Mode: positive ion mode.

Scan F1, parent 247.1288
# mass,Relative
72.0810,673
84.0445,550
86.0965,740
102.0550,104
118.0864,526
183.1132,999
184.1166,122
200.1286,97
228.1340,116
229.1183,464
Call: [M+H]+ of C10H18N2O5; a weak lead is H-glu-val-oh, CC(C)C(NC(=O)C(N)CCC(=O)O)C(=O)O or something close to it. Estimated probability 0.64. Eluted at 0.4 min.
Ranked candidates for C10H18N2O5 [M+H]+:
  0.64 H-glu-val-oh, CC(C)C(NC(=O)C(N)CCC(=O)O)C(=O)O
  0.04 gamma-glutamylvaline, CC(C)C(NC(=O)CCC(N)C(=O)O)C(=O)O
  0.32 something else
Assigned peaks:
  m/z 72.0810 C4H10N+
  m/z 84.0445 C4H6NO+
  m/z 86.0965 C5H12N+
  m/z 102.0550 C4H8NO2+
  m/z 118.0864 C5H12NO2+
  m/z 183.1132 C9H15N2O2+ (CH2O2 + H2O lost)
  m/z 229.1183 C10H17N2O4+ (H2O lost)

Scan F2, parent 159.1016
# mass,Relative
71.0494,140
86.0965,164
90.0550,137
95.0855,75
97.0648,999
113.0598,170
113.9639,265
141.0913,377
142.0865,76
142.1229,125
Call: Mass differences fit H2O to 141.0913, C2H6O to 113.0598. Fragments with one fitting formula: 141.0913 C8H13O2+, 113.0598 C6H9O2+, 97.0648 C6H9O+, 95.0855 C7H11+, 90.0550 C3H8NO2+, 86.0965 C5H12N+, 71.0494 C4H7O+. Eluted at 0.7 min.

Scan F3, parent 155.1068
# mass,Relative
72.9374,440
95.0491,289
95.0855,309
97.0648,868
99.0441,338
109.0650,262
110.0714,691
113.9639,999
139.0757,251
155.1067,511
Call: Ion C9H15O2+, likely [M+H]+ of C9H14O2; structure open. Estimated probability 0.93. Eluted at 0.7 min.
Assigned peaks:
  m/z 95.0491 C6H7O+ (C3H8O lost)
  m/z 95.0855 C7H11+ (C2H4O2 lost)
  m/z 97.0648 C6H9O+ (C3H6O lost)
  m/z 99.0441 C5H7O2+ (C4H8 lost)
  m/z 109.0650 C7H9O+ (C2H6O lost)
  m/z 139.0757 C8H11O2+ (CH4 lost)
  m/z 155.1067 precursor

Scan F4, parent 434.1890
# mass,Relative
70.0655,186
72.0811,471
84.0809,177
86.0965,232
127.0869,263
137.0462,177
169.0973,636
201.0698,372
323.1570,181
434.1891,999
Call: Ion C17H32N5O4S2+, likely [M+H]+ of C17H31N5O4S2; structure open. Class: Carboxylic acids and derivatives. Estimated probability 0.84. Eluted at 0.4 min.
Assigned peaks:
  m/z 70.0655 C4H8N+
  m/z 72.0811 C4H10N+
  m/z 84.0809 C5H10N+
  m/z 86.0965 C5H12N+
  m/z 127.0869 C6H11N2O+
  m/z 169.0973 C8H13N2O2+
  m/z 323.1570 C12H27N4O2S2+
  m/z 434.1891 precursor

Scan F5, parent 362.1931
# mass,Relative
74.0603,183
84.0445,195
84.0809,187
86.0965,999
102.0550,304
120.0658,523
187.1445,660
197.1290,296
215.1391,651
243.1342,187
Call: [M+H]+ of C15H27N3O7; a weak lead is Leu-Thr-Glu, CC(C)CC(N)C(=O)NC(C(=O)NC(CCC(=O)O)C(=O)O)C(C)O or something close to it. Estimated probability 0.51. Eluted at 0.5 min.
Ranked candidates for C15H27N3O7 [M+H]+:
  0.09 Leu-Glu-Thr, CC(C)CC(N)C(=O)NC(CCC(=O)O)C(=O)NC(C(=O)O)C(C)O
  0.05 Ile-Glu-Thr, CCC(C)C(N)C(=O)NC(CCC(=O)O)C(=O)NC(C(=O)O)C(C)O
  0.04 Leu-Thr-Glu, CC(C)CC(N)C(=O)NC(C(=O)NC(CCC(=O)O)C(=O)O)C(C)O
  0.82 something else
Assigned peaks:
  m/z 74.0603 C3H8NO+
  m/z 84.0445 C4H6NO+
  m/z 84.0809 C5H10N+
  m/z 86.0965 C5H12N+
  m/z 102.0550 C4H8NO2+
  m/z 120.0658 C4H10NO3+
  m/z 187.1445 C9H19N2O2+
  m/z 197.1290 C10H17N2O2+
  m/z 215.1391 C10H19N2O3+
  m/z 243.1342 C11H19N2O4+

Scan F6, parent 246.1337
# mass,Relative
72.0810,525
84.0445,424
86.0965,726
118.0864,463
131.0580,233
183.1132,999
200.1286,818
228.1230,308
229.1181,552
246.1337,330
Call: The ion is C11H20NO5+. Estimated probability 0.95. Eluted at 0.4 min.
Assigned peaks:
  m/z 72.0810 C4H10N+
  m/z 84.0445 C4H6NO+
  m/z 86.0965 C5H12N+
  m/z 118.0864 C5H12NO2+
  m/z 200.1286 C10H18NO3+ (CH2O2 lost)
  m/z 228.1230 C11H18NO4+ (H2O lost)
  m/z 246.1337 precursor

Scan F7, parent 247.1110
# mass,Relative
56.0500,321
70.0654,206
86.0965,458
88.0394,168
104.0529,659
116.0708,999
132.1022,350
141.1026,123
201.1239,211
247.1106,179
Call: [M+H]+ of C10H18N2O3S; a weak lead is Methionylproline, CSCCC(N)C(=O)N1CCCC1C(=O)O or something close to it. Class: Carboxylic acids and derivatives. Estimated probability 0.68. Eluted at 0.8 min.
Ranked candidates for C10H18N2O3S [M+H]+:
  0.68 Methionylproline, CSCCC(N)C(=O)N1CCCC1C(=O)O
  0.32 something else
Assigned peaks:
  m/z 56.0500 C3H6N+
  m/z 70.0654 C4H8N+
  m/z 86.0965 C5H12N+
  m/z 88.0394 C3H6NO2+
  m/z 104.0529 C4H10NS+
  m/z 116.0708 C5H10NO2+
  m/z 132.1022 C6H14NO2+
  m/z 141.1026 C7H13N2O+
  m/z 201.1239 C9H17N2O3+ (CH2S lost)
  m/z 247.1106 precursor

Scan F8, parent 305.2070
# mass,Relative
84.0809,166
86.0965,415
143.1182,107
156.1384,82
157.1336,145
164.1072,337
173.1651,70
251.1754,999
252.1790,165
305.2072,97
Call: Mass differences fit 3 H2O to 251.1754. Candidate ion formulas, none certain: C14H29N2O5+, score 0.71. If right, neutral C14H28N2O5, [M+H]+. If C14H29N2O5+: main product ions: 251.1754 C14H23N2O2+, 173.1651 C9H21N2O+, 164.1072 C10H14NO+, 157.1336 C8H17N2O+, 156.1384 C9H18NO+, 143.1182 C7H15N2O+, 86.0965 C5H12N+, 84.0809 C5H10N+. Eluted at 0.5 min.

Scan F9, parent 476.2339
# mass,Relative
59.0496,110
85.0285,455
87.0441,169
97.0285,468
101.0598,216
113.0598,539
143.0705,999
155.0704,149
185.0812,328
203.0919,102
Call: Ion C18H38NO13+, likely [M+NH4]+ of C18H34O13; structure open. Estimated probability 0.88. Eluted at 0.4 min.
Assigned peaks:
  m/z 59.0496 C3H7O+
  m/z 85.0285 C4H5O2+
  m/z 87.0441 C4H7O2+
  m/z 97.0285 C5H5O2+
  m/z 101.0598 C5H9O2+
  m/z 113.0598 C6H9O2+
  m/z 143.0705 C7H11O3+
  m/z 155.0704 C8H11O3+
  m/z 185.0812 C9H13O4+
  m/z 203.0919 C9H15O5+

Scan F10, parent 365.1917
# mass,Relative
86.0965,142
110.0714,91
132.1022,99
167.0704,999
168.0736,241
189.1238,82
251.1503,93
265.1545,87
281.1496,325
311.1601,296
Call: Tentative composition C15H29N2O8+. This spectrum alone may not be enough to confirm it. Estimated probability 0.60. Eluted at 0.6 min.
Assigned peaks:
  m/z 86.0965 C5H12N+
  m/z 132.1022 C6H14NO2+
  m/z 167.0704 C9H11O3+
  m/z 189.1238 C8H17N2O3+
  m/z 265.1545 C14H21N2O3+
  m/z 281.1496 C14H21N2O4+ (CH8O4 lost)
  m/z 311.1601 C15H23N2O5+ (3 H2O lost)

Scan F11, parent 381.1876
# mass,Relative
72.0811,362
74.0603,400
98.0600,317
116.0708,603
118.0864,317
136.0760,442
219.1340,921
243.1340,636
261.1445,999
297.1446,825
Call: Ion C15H29N2O9+, likely [M+H]+ of C15H28N2O9; structure open. This scan alone may not settle the call. Estimated probability 0.79. Eluted at 0.6 min.
Assigned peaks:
  m/z 72.0811 C4H10N+
  m/z 74.0603 C3H8NO+
  m/z 98.0600 C5H8NO+
  m/z 116.0708 C5H10NO2+
  m/z 118.0864 C5H12NO2+
  m/z 136.0760 C8H10NO+
  m/z 219.1340 C9H19N2O4+
  m/z 243.1340 C11H19N2O4+
  m/z 261.1445 C11H21N2O5+
  m/z 297.1446 C14H21N2O5+ (CH8O4 lost)

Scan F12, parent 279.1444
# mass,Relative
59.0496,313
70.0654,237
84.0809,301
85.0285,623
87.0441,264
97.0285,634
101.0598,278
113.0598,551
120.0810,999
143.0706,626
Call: Fragments with one fitting formula: 143.0706 C7H11O3+, 120.0810 C8H10N+, 113.0598 C6H9O2+, 101.0598 C5H9O2+, 87.0441 C4H7O2+, 85.0285 C4H5O2+, 84.0809 C5H10N+, 70.0654 C4H8N+, 59.0496 C3H7O+. Eluted at 0.5 min.

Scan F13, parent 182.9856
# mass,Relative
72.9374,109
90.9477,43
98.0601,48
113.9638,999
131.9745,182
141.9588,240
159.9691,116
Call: Likely inorganic or metal-containing ion. Estimated probability 0.80. Eluted at 0.8 min.

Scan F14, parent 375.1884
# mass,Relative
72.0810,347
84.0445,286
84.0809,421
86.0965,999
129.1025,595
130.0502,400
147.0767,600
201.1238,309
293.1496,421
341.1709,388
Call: [M+H]+ of C15H26N4O7; a weak lead is Asp-Leu-Gln, CC(C)CC(NC(=O)C(N)CC(=O)O)C(=O)NC(CCC(N)=O)C(=O)O or something close to it. Estimated probability 0.51. Eluted at 0.4 min.
Assigned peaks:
  m/z 72.0810 C4H10N+
  m/z 84.0445 C4H6NO+
  m/z 84.0809 C5H10N+
  m/z 86.0965 C5H12N+
  m/z 129.1025 C6H13N2O+
  m/z 130.0502 C5H8NO3+
  m/z 147.0767 C5H11N2O3+
  m/z 201.1238 C9H17N2O3+

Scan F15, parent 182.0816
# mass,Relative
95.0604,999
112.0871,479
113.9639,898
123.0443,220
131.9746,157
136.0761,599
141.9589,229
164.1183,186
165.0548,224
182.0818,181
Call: The ion is C9H12NO3+. Eluted at 0.5 min.

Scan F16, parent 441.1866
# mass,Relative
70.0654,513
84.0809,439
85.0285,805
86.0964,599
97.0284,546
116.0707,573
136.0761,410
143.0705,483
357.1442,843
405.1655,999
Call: Tentative composition C20H29N2O9+. Estimated probability 0.52. Eluted at 0.7 min.
Ranked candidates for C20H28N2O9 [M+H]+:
  0.08 O=C(CNC(Cc1ccc(O)cc1)C(=O)N1CCCC1C(=O)O)C(O)C(O)C(O)CO (in silico)
  0.05 NC(Cc1ccc(O)cc1)C(=O)N1CCCC1C(=O)OCC1OC(O)C(O)C(O)C1O
  0.03 O=C(O)C1CCCN1C(=O)C(Cc1ccc(O)cc1)NCC1(O)OC(CO)C(O)C1O (in silico)
  0.84 something else
Assigned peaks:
  m/z 70.0654 C4H8N+
  m/z 84.0809 C5H10N+
  m/z 85.0285 C4H5O2+
  m/z 86.0964 C5H12N+
  m/z 97.0284 C5H5O2+
  m/z 116.0707 C5H10NO2+
  m/z 136.0761 C8H10NO+
  m/z 143.0705 C7H11O3+
  m/z 357.1442 C19H21N2O5+ (CH8O4 lost)
  m/z 405.1655 C20H25N2O7+ (2 H2O lost)

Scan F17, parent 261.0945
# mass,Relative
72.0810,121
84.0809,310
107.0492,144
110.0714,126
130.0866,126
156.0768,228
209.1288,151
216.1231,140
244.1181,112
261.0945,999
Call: Fragments with one fitting formula: 156.0768 C6H10N3O2+, 130.0866 C6H12NO2+, 110.0714 C5H8N3+, 107.0492 C7H7O+, 84.0809 C5H10N+, 72.0810 C4H10N+. Eluted at 0.3 min.

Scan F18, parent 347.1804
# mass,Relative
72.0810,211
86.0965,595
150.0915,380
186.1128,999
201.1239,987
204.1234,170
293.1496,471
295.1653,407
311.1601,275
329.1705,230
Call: Tentative composition C15H27N2O7+. This scan alone may not settle the call. Estimated probability 0.73. Eluted at 0.6 min.
Assigned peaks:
  m/z 72.0810 C4H10N+
  m/z 86.0965 C5H12N+
  m/z 150.0915 C9H12NO+
  m/z 186.1128 C9H16NO3+
  m/z 201.1239 C9H17N2O3+
  m/z 204.1234 C9H18NO4+
  m/z 293.1496 C15H21N2O4+ (3 H2O lost)
  m/z 311.1601 C15H23N2O5+ (2 H2O lost)
  m/z 329.1705 C15H25N2O6+ (H2O lost)

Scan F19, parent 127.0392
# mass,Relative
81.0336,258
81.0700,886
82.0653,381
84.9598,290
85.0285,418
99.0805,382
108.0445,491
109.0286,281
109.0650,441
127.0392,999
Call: Tentative composition C6H7O3+. Eluted at 0.7 min.

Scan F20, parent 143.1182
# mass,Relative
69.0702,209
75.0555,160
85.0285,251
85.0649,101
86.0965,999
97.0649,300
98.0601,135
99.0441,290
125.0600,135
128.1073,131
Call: Ion C7H15N2O+, likely [M+H]+ of C7H14N2O; structure open. Estimated probability 0.75. Eluted at 0.6 min.
Assigned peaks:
  m/z 69.0702 C5H9+ (C2H6N2O lost)
  m/z 75.0555 C2H7N2O+ (C5H8 lost)
  m/z 85.0649 C5H9O+ (C2H6N2 lost)
  m/z 86.0965 C5H12N+ (C2H3NO lost)
  m/z 97.0649 C6H9O+ (CH6N2 lost)
  m/z 98.0601 C5H8NO+ (C2H7N lost)

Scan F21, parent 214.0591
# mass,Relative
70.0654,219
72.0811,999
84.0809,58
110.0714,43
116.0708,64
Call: Tentative composition C6H13KN3O3+. This scan alone may not settle the call. Estimated probability 0.76. Eluted at 0.3 min.
Ranked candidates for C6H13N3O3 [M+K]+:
  0.17 Citrulline, NC(=O)NCCCC(N)C(=O)O
  0.83 something else
Assigned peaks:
  m/z 70.0654 C4H8N+
  m/z 72.0811 C4H10N+
  m/z 84.0809 C5H10N+
  m/z 110.0714 C5H8N3+
  m/z 116.0708 C5H10NO2+ (CH3KN2O lost)

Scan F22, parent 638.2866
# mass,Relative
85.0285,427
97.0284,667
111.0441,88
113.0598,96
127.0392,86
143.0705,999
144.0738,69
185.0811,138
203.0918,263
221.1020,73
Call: Ion C24H48NO18+, likely [M+NH4]+ of C24H44O18; structure open. Class: Organooxygen compounds. Estimated probability 0.89. Eluted at 0.4 min.
Assigned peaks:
  m/z 85.0285 C4H5O2+
  m/z 97.0284 C5H5O2+
  m/z 111.0441 C6H7O2+
  m/z 113.0598 C6H9O2+
  m/z 127.0392 C6H7O3+
  m/z 143.0705 C7H11O3+
  m/z 185.0811 C9H13O4+
  m/z 203.0918 C9H15O5+
  m/z 221.1020 C9H17O6+

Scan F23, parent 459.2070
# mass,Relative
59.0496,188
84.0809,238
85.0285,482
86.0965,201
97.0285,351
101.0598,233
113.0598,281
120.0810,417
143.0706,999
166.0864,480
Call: Fragments with one fitting formula: 166.0864 C9H12NO2+, 143.0706 C7H11O3+, 120.0810 C8H10N+, 113.0598 C6H9O2+, 101.0598 C5H9O2+, 97.0285 C5H5O2+, 86.0965 C5H12N+, 85.0285 C4H5O2+, 84.0809 C5H10N+, 59.0496 C3H7O+. Eluted at 0.5 min.

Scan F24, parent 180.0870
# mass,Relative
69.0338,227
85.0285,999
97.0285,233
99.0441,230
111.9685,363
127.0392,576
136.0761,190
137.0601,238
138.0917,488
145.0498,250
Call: Ion C6H14NO5+, likely [M+NH4]+ of C6H10O5; structure open. Estimated probability 0.79. Eluted at 0.7 min.
Ranked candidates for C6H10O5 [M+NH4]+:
  0.13 1,6-anhydro-b-glucose, OC1C2COC(O2)C(O)C1O
  0.05 3,6-anhydro-galactose, OC1OC2COC(C1O)C2O
  0.04 3-Deoxyglucosone, O=CC(=O)CC(O)C(O)CO
  0.04 2,5-Anhydro-mannose, O=CC1OC(CO)C(O)C1O
  0.03 O=CC(O)C(O)C1OC1CO
  0.71 something else
Assigned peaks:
  m/z 69.0338 C4H5O+
  m/z 85.0285 C4H5O2+ (C2H9NO3 lost)
  m/z 97.0285 C5H5O2+ (CH9NO3 lost)
  m/z 99.0441 C5H7O2+ (CH7NO3 lost)
  m/z 127.0392 C6H7O3+ (2 H2O + NH3 lost)
  m/z 145.0498 C6H9O4+ (H2O + NH3 lost)

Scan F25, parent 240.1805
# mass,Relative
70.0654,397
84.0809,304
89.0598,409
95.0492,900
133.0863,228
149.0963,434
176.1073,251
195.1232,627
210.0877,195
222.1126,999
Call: The ion is C10H26NO5+. This scan alone may not settle the call. Estimated probability 0.97. Eluted at 0.6 min.
Assigned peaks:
  m/z 89.0598 C4H9O2+
  m/z 95.0492 C6H7O+
  m/z 195.1232 C8H19O5+ (C2H7N lost)

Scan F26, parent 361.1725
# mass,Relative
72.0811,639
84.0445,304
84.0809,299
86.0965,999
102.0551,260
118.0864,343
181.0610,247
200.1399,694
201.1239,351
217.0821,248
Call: Ion C14H25N4O7+, likely [M+H]+ of C14H24N4O7; structure open. Estimated probability 0.97. Eluted at 0.4 min.
Ranked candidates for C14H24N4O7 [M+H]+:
  0.09 Glu-Val-Asn, CC(C)C(NC(=O)C(N)CCC(=O)O)C(=O)NC(CC(N)=O)C(=O)O
  0.03 Glu-Asn-Val, CC(C)C(NC(=O)C(CC(N)=O)NC(=O)C(N)CCC(=O)O)C(=O)O
  0.88 something else
Assigned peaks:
  m/z 72.0811 C4H10N+
  m/z 84.0445 C4H6NO+
  m/z 84.0809 C5H10N+
  m/z 86.0965 C5H12N+
  m/z 102.0551 C4H8NO2+
  m/z 118.0864 C5H12NO2+
  m/z 181.0610 C8H9N2O3+
  m/z 200.1399 C9H18N3O2+
  m/z 201.1239 C9H17N2O3+
  m/z 217.0821 C8H13N2O5+

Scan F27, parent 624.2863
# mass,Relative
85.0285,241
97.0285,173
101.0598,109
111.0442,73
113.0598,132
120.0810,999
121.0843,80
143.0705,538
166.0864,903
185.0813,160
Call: Candidate ion formulas, none certain: C27H46NO15+, score 0.88. If right, neutral C27H42O15, [M+NH4]+. If C27H46NO15+: fragment formulas: 185.0813 C9H13O4+, 166.0864 C9H12NO2+, 143.0705 C7H11O3+, 113.0598 C6H9O2+, 111.0442 C6H7O2+, 101.0598 C5H9O2+, 97.0285 C5H5O2+, 85.0285 C4H5O2+. Eluted at 0.5 min.

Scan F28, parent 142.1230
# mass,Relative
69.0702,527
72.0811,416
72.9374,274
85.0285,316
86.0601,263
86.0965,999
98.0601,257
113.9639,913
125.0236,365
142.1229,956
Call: Ion C8H16NO+, likely [M+H]+ of C8H15NO; structure open. Estimated probability 0.73. Eluted at 0.4 min.
Assigned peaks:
  m/z 69.0702 C5H9+ (C3H7NO lost)
  m/z 72.0811 C4H10N+ (C4H6O lost)
  m/z 86.0601 C4H8NO+ (C4H8 lost)
  m/z 86.0965 C5H12N+ (C3H4O lost)
  m/z 98.0601 C5H8NO+ (C3H8 lost)
  m/z 142.1229 precursor

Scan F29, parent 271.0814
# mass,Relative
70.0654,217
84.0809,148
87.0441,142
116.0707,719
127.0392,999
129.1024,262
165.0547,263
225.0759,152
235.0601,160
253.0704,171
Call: Mass differences fit H2O to 253.0704, 2 H2O to 235.0601, CH2O2 to 225.0759. Fragments with one fitting formula: 127.0392 C6H7O3+, 116.0707 C5H10NO2+, 87.0441 C4H7O2+, 84.0809 C5H10N+, 70.0654 C4H8N+. Eluted at 0.6 min.

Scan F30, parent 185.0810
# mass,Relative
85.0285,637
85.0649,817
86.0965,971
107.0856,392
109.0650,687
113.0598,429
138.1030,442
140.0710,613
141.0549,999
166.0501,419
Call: Fragments with one fitting formula: 141.0549 C7H9O3+, 140.0710 C7H10NO2+, 113.0598 C6H9O2+, 109.0650 C7H9O+, 107.0856 C8H11+, 85.0649 C5H9O+, 85.0285 C4H5O2+. Eluted at 0.5 min.

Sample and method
Organism: Homo sapiens
MS platform: Q Exactive
Study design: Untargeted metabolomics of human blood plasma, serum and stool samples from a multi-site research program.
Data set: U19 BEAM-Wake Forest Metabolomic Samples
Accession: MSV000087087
